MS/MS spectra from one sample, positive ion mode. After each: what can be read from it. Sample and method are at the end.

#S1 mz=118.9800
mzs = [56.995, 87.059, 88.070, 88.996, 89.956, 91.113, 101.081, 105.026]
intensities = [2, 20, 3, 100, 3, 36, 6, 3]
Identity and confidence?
Reads as inorganic or metal-containing ion. This scan alone may not settle the call. RT = 10.6 min

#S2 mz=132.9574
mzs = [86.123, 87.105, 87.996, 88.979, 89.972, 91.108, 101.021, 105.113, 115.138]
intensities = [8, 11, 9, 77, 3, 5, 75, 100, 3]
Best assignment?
Reads as inorganic or metal-containing ion. This scan alone may not settle the call. RT = 10.6 min

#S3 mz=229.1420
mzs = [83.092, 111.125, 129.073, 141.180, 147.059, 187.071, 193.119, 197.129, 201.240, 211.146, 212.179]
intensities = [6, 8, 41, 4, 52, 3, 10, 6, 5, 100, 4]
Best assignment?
The ion is C12H21O4+. This scan alone may not settle the call. Some main peaks are unassigned, so the spectrum may be mixed. RT = 10.6 min

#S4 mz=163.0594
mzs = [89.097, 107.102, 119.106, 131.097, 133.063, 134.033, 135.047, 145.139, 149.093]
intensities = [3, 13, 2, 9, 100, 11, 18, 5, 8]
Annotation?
Ion formula probably C6H11O5+. This scan alone may not settle the call. Some main peaks are unassigned, so the spectrum may be mixed. RT = 10.6 min

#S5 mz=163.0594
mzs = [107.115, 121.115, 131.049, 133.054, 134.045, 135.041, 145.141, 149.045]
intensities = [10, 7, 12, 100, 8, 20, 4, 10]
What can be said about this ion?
Ion formula probably C6H11O5+. This scan alone may not settle the call. Some main peaks are unassigned, so the spectrum may be mixed. RT = 10.6 min

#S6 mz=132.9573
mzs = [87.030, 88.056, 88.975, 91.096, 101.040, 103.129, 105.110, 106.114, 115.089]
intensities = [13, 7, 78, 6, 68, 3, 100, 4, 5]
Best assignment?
Reads as inorganic or metal-containing ion. This scan alone may not settle the call. RT = 10.6 min

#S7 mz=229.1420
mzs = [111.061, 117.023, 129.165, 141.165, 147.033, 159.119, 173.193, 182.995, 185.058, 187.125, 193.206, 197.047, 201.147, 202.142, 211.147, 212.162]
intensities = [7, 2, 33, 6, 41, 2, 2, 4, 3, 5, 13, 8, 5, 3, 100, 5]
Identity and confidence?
Ion formula probably C12H21O4+. This scan alone may not settle the call. Some main peaks are unassigned, so the spectrum may be mixed. RT = 10.6 min

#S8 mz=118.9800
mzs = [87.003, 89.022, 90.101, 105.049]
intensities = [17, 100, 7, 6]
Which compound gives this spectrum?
Reads as inorganic or metal-containing ion. This scan alone may not settle the call. RT = 10.6 min

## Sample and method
Species: Homo sapiens
Instrument: LTQ Orbitrap Velos (Thermo Scientific)
Material: maternal plasma
Data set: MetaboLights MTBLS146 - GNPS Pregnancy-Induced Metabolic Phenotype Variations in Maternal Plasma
